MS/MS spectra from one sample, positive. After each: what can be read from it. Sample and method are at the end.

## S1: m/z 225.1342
weak, 0-25%: m/z 59.0490 [C3H7O+ (loss of C7H10N4O)],131.1063 [C7H15O2+ (loss of C3H2N4)],73.0282 [C3H5O2+ (loss of C7H12N4)],225.1341 [C10H17N4O2+ precursor],71.0489 [C4H7O+ (loss of C6H10N4O)],99.0437 [C5H7O2+ (loss of C5H10N4)],137.0957,57.0698 [C4H9+ (loss of C6H8N4O2)],127.0751 [C7H11O2+ (loss of C3H6N4)],99.0801 [C6H11O+ (loss of C4H6N4O)],57.0334 [C3H5O+ (loss of C7H12N4O)],107.0852 [C8H11+ (loss of C2H6N4O2)],95.0853 [C7H11+ (loss of C3H6N4O2)],109.1009 [C8H13+ (loss of C2H4N4O2)],189.1267,74.0680
strong, 25-100%: m/z 73.0646 [C4H9O+ (loss of C6H8N4O)],207.1373
Assignment: Ion formula probably C10H17N4O2+. Another ion of the same compound would help confirm this. Retention 248 s.

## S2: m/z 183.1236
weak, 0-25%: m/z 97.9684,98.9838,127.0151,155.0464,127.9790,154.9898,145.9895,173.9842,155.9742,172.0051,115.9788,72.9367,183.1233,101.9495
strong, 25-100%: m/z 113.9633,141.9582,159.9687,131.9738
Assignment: Ion formula probably C8H15N4O+. A better scan would help confirm this. Some main peaks are unassigned, so the spectrum may be mixed. Retention 248 s.

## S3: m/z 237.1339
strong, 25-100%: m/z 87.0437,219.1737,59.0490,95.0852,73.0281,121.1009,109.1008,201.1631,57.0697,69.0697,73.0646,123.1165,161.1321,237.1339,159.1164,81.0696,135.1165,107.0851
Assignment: By mass alone: 161.1321 C12H17+, 159.1164 C12H15+, 135.1165 C10H15+, 121.1009 C9H13+, 109.1008 C8H13+, 107.0851 C8H11+, 95.0852 C7H11+, 87.0437 C4H7O2+, 73.0646 C4H9O+, 73.0281 C3H5O2+, 69.0697 C5H9+, 59.0490 C3H7O+, 57.0697 C4H9+. Retention 249 s.

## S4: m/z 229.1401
weak, 0-25%: m/z 95.0852 [C7H11+ (loss of C3H11NaO4)],175.1476,109.1008 [C8H13+ (loss of C2H9NaO4)],83.0852 [C6H11+ (loss of C4H11NaO4)],57.0697 [C4H9+ (loss of C6H13NaO4)],81.0696 [C6H9+ (loss of C4H13NaO4)],97.1008 [C7H13+ (loss of C3H9NaO4)],69.0696 [C5H9+ (loss of C5H13NaO4)],71.0853 [C5H11+ (loss of C5H11NaO4)],67.0540 [C5H7+ (loss of C5H15NaO4)],119.0853 [C9H11+ (loss of CH11NaO4)],193.1581,133.1008 [C10H13+ (loss of H9NaO4)],71.0489 [C4H7O+ (loss of C6H15NaO3)],111.0800 [C7H11O+ (loss of C3H11NaO3)],55.0541 [C4H7+ (loss of C6H15NaO4)],93.0698 [C7H9+ (loss of C3H13NaO4)]
strong, 25-100%: m/z 229.1405 [C10H22NaO4+ precursor]
Assignment: Ion formula probably C10H22NaO4+. Another ion of the same compound would help confirm this. Retention 252 s.

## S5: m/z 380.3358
weak, 0-25%: m/z 85.1008 [C6H13+],177.1116,363.3094 [C20H43O5+ (loss of NH3)],151.0960 [C6H15O4+],107.0699 [C4H11O3+],59.0489 [C3H7O+],73.0645 [C4H9O+],99.1164,101.0594,90.0627,97.1008,113.1320,111.1164
strong, 25-100%: m/z 89.0593,133.0854,195.1221 [C8H19O5+ (loss of C12H27N)],57.0697 [C4H9+],71.0853 [C5H11+]
Assignment: [M+NH4]+ of C20H42O5; probably 3,6,9,12-Tetraoxatetracosan-1-ol, CCCCCCCCCCCCOCCOCCOCCOCCO or a near isomer. Likely class: Organooxygen compounds. Retention 253 s.
Candidates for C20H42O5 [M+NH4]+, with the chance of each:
  3,6,9,12-Tetraoxatetracosan-1-ol, CCCCCCCCCCCCOCCOCCOCCOCCO: 0.80
  2-[2-[2-[2-(5-methylundecoxy)ethoxy]ethoxy]ethoxy]ethanol, CCCCCCC(C)CCCCOCCOCCOCCOCCO: 0.05
  none of these: 0.15

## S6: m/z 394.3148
weak, 0-25%: m/z 57.0697 [C4H9+],228.2034,59.0490 [C3H7O+],177.1116 [C8H17O4+],239.1488 [C10H23O6+ (loss of C10H21N)],195.1219 [C8H19O5+ (loss of C12H25NO)],227.2001,379.3034,69.0697 [C5H9+],90.0628,73.0646 [C4H9O+],151.0961 [C6H15O4+]
strong, 25-100%: m/z 89.0594 [C4H9O2+],101.0594 [C5H9O2+],133.0855 [C6H13O3+],87.0437 [C4H7O2+],71.0853 [C5H11+],85.1009 [C6H13+]
Assignment: Ion formula probably C20H44NO6+. This spectrum alone may not be enough to confirm it. Retention 255 s.
Candidates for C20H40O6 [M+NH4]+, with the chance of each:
  2-[2-[2-(2-hydroxyethoxy)ethoxy]ethoxy]ethyl dodecanoate, CCCCCCCCCCCC(=O)OCCOCCOCCOCCO: 0.17
  none of these: 0.83

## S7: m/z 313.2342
weak, 0-25%: m/z 89.0594,133.0856,239.1484,91.0538 [C7H7+],248.8998,308.8976,69.0696 [C5H9+],57.0697 [C4H9+],240.1516,149.0229,81.0696 [C6H9+],95.0852 [C7H11+],59.0490 [C3H7O+],74.0315,220.9050,125.0956 [C8H13O+ (loss of C8H21NaO3)]
strong, 25-100%: m/z 313.2341 [C16H34NaO4+ precursor],73.0282 [C3H5O2+]
Assignment: C16H34NaO4+; most likely C16H34O4 as [M+Na]+. No structure assigned. Likely class: Organooxygen compounds. Another ion of the same compound would help confirm this. Retention 256 s.

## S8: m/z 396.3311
weak, 0-25%: m/z 85.1009 [C6H13+],57.0697 [C4H9+],228.2033,59.0490 [C3H7O+],177.1119 [C8H17O4+],239.1490 [C10H23O6+ (loss of C10H23N)],227.1998,69.0698 [C5H9+],83.0854 [C6H11+],195.1222 [C8H19O5+],81.0696 [C6H9+],134.0890,379.3033 [C20H43O6+ (loss of NH3)]
strong, 25-100%: m/z 89.0594 [C4H9O2+],101.0594 [C5H9O2+],133.0855 [C6H13O3+],87.0438 [C4H7O2+],71.0853 [C5H11+]
Assignment: C20H46NO6+; most likely C20H42O6 as [M+NH4]+. No structure assigned. Likely class: Organooxygen compounds. Retention 256 s.
Candidates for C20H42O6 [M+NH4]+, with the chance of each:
  2-[2-[2-[2-(2-decoxyethoxy)ethoxy]ethoxy]ethoxy]ethanol, CCCCCCCCCCOCCOCCOCCOCCOCCO: 0.20
  CCCCCCCCC(C)OCCOCCOCCOCCOCCO: 0.06
  CCCCCCC(C)CCOCCOCCOCCOCCOCCO: 0.03
  none of these: 0.71

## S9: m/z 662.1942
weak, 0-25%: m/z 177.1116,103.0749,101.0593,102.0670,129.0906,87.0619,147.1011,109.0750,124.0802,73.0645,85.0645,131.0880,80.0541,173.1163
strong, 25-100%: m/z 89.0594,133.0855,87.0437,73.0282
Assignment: By mass alone: 173.1163 C9H17O3+, 147.1011 C7H15O3+, 133.0855 C6H13O3+, 129.0906 C7H13O2+, 103.0749 C5H11O2+, 101.0593 C5H9O2+, 89.0594 C4H9O2+, 87.0437 C4H7O2+, 85.0645 C5H9O+, 73.0645 C4H9O+, 73.0282 C3H5O2+. Retention 261 s.

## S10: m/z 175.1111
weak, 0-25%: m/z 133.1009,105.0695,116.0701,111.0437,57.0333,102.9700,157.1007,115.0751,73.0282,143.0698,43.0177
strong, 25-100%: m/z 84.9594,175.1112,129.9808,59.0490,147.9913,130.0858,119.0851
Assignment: Ion formula C12H15O+; adduct and structure open. May be an in-source fragment. Retention 261 s.

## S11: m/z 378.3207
weak, 0-25%: m/z 101.0594 [C5H9O2+],195.1223 [C8H19O5+ (loss of C12H25N)],151.0963 [C6H15O4+],73.0281 [C3H5O2+],69.0697 [C5H9+],59.0490 [C3H7O+],87.0439 [C4H7O2+],107.0699 [C4H11O3+],81.0696 [C6H9+],74.0963,60.0808
strong, 25-100%: m/z 227.1999,89.0594,57.0697 [C4H9+],71.0853 [C5H11+],133.0855,85.1009 [C6H13+],228.2034
Assignment: C20H44NO5+; most likely C20H40O5 as [M+NH4]+. No structure assigned. Retention 262 s.
Candidates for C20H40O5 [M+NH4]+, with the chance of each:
  2-[2-(2-ethoxyethoxy)ethoxy]ethyl dodecanoate, CCCCCCCCCCCC(=O)OCCOCCOCCOCC: 0.11
  none of these: 0.89

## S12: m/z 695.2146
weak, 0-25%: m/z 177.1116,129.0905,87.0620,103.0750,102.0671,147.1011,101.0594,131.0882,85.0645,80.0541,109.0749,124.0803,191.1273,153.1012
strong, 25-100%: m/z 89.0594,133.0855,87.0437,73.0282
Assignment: Formula candidates: C32H39O17+ (77% of fragment height). Top candidate: [M+H]+ of C32H38O17. Assuming C32H39O17+: fragment formulas: 191.1273 C9H19O4+, 177.1116 C8H17O4+, 147.1011 C7H15O3+, 133.0855 C6H13O3+, 129.0905 C7H13O2+, 103.0750 C5H11O2+, 101.0594 C5H9O2+, 89.0594 C4H9O2+, 87.0437 C4H7O2+, 85.0645 C5H9O+, 73.0282 C3H5O2+. Retention 262 s.

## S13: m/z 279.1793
weak, 0-25%: m/z 101.0593 [C5H9O2+ (loss of C8H18O4)],89.0594 [C4H9O2+ (loss of C9H18O4)],85.1009 [C6H13+ (loss of C7H14O6)],201.1633,69.0697 [C5H9+],109.1006 [C8H13+ (loss of C5H14O6)],73.0281 [C3H5O2+],57.0333 [C3H5O+],119.0851 [C9H11+ (loss of C4H16O6)],117.0905 [C6H13O2+ (loss of C7H14O4)],81.0696 [C6H9+ (loss of C7H18O6)],219.1735
strong, 25-100%: m/z 149.0228,87.0437 [C4H7O2+ (loss of C9H20O4)],59.0489 [C3H7O+],57.0697 [C4H9+],107.0698 [C4H11O3+ (loss of C9H16O3)],71.0852 [C5H11+]
Assignment: Ion formula C13H27O6+; adduct and structure open. Retention 263 s.

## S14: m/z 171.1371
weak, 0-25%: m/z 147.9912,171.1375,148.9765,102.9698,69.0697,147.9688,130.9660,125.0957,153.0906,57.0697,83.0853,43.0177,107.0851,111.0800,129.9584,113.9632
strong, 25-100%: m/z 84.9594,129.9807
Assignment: C10H19O2+; most likely C10H18O2 as [M+H]+. No structure assigned. Some main peaks are unassigned, so the spectrum may be mixed. Retention 264 s.

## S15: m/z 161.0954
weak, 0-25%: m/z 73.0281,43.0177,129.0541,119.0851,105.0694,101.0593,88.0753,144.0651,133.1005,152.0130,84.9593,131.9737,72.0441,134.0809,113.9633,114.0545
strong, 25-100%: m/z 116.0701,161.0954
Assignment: Ion formula C11H13O+; adduct and structure open. May be an in-source fragment. Some main peaks are unassigned, so the spectrum may be mixed. Retention 264 s.

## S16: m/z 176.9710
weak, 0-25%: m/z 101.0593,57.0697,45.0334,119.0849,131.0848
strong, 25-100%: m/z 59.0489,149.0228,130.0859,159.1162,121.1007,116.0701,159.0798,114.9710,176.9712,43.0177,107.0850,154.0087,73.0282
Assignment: No annotation. Retention 264 s.

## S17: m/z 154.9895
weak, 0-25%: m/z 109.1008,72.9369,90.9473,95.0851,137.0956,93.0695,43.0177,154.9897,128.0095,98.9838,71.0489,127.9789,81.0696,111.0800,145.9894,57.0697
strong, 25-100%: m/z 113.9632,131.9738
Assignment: Reads as iron adduct ion (FeC4H7N2O+). Retention 265 s.

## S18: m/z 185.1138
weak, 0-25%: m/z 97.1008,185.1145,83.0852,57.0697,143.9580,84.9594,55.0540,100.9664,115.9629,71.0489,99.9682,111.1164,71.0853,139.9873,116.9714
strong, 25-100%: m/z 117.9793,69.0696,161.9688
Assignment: By mass alone: 71.0853 C5H11+, 57.0697 C4H9+. Retention 265 s.

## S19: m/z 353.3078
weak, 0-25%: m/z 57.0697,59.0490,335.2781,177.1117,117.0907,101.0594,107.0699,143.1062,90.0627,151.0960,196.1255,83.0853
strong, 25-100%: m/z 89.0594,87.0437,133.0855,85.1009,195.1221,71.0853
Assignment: Tentatively 2-[2-[2-(2-decoxyethoxy)ethoxy]ethoxy]ethanol, CCCCCCCCCCOCCOCCOCCOCCO or a related isomer (C18H38O5, [M+NH4]+). Likely class: Organooxygen compounds. What was isolated is the M+1 isotope of that ion. Retention 267 s.

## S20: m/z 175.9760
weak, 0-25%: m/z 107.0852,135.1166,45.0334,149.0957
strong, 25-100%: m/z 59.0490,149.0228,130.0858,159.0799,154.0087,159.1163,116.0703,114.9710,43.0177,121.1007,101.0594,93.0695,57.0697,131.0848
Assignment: By mass alone: 43.0177 C2H3O+. Retention 269 s.

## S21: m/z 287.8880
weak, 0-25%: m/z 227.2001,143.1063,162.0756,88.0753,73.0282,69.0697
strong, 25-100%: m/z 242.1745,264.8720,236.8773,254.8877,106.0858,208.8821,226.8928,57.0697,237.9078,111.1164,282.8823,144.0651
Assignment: By mass alone: 73.0282 C3H5O2+, 69.0697 C5H9+, 57.0697 C4H9+. Retention 269 s.

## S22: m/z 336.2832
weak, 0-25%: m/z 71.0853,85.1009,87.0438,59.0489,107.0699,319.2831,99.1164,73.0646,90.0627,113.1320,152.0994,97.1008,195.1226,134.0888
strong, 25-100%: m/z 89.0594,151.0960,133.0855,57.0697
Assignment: By mass alone: 133.0855 C6H13O3+, 107.0699 C4H11O3+, 89.0594 C4H9O2+, 87.0438 C4H7O2+, 85.1009 C6H13+, 71.0853 C5H11+, 59.0489 C3H7O+, 57.0697 C4H9+. Retention 270 s.

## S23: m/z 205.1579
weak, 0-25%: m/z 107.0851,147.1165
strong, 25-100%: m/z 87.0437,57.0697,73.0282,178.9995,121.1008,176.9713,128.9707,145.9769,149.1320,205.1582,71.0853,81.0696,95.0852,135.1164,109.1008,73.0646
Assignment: Ion formula C14H21O+; adduct and structure open. Retention 271 s.

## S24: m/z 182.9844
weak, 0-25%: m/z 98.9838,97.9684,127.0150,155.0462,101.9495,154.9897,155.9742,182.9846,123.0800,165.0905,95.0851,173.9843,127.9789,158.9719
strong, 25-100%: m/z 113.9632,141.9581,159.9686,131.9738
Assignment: Reads as iron adduct ion (FeC5H7N2O2+). Retention 273 s.

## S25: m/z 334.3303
weak, 0-25%: m/z 228.2033,151.0959,87.0437 [C4H7O2+],195.1221,107.0699 [C4H11O3+],59.0489 [C3H7O+],73.0281 [C3H5O2+],99.1165,73.0645,69.0697,177.1119,83.0852
strong, 25-100%: m/z 89.0593,57.0697 [C4H9+],71.0853 [C5H11+],227.1999,85.1008 [C6H13+],133.0854
Assignment: C19H44NO3+; most likely C19H40O3 as [M+NH4]+. No structure assigned. Retention 274 s.
Candidates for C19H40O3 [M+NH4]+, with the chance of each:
  2-(2-pentadecoxyethoxy)ethanol, CCCCCCCCCCCCCCCOCCOCCO: 0.46
  none of these: 0.54

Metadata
Organism: Archangium primigenium
MS platform: Orbitrap Fusion
Method: Orbitrap Fusion
Project: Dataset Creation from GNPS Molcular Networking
